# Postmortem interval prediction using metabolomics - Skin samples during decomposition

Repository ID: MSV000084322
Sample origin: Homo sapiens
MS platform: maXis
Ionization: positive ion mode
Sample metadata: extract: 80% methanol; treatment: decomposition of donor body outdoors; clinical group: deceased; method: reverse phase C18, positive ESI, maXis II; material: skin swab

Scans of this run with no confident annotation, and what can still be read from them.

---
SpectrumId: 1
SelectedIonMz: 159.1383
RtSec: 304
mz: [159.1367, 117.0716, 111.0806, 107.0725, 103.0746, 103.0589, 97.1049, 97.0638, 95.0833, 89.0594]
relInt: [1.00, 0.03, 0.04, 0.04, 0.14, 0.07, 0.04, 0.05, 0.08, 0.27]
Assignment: [M+H]+ of C9H18O2; best candidate, uncertain: Perlargonic acid, CCCCCCCCC(=O)O. Estimated probability 0.52.
Possible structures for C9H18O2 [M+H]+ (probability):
Perlargonic acid, CCCCCCCCC(=O)O 0.52
7-methyloctanoic acid, CC(C)CCCCCC(=O)O 0.12
Methyl n-octanoate, CCCCCCCC(=O)OC 0.11
something else 0.25
Peaks:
159.1367 = C9H19O2+ (precursor)
111.0806 = C7H11O+ (loss of C2H8O)
103.0746 = C5H11O2+ (loss of C4H8)
97.0638 = C6H9O+ (loss of C3H10O)

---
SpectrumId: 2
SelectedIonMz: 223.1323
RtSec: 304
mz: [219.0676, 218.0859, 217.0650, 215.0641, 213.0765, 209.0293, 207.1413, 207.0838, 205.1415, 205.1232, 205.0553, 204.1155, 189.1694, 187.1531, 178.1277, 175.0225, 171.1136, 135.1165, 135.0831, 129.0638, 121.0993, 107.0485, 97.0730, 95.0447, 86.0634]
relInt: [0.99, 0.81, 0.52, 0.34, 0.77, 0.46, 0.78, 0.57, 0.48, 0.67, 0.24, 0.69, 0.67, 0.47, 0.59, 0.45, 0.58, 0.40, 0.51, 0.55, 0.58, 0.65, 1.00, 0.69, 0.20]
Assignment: Tentative composition C13H19O3+. Much of the strong signal is not assigned to this ion.

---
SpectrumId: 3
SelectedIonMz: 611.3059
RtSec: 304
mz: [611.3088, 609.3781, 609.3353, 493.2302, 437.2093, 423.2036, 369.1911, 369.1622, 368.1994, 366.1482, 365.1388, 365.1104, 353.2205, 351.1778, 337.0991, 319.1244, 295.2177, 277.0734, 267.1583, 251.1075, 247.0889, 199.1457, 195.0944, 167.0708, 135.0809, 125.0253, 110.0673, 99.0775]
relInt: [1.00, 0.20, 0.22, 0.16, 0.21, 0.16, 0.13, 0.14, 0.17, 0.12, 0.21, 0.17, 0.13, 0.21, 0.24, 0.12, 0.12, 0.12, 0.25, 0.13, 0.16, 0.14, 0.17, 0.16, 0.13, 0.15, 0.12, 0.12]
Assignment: Tentative composition C29H48NaO12+.
Peaks:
611.3088 = C29H48NaO12+ (precursor)
365.1388 = C13H26NaO10+
365.1104 = C14H21O11+
353.2205 = C16H33O8+
319.1244 = C10H23O11+
277.0734 = C14H13O6+
251.1075 = C17H15O2+
167.0708 = C9H11O3+
135.0809 = C9H11O+
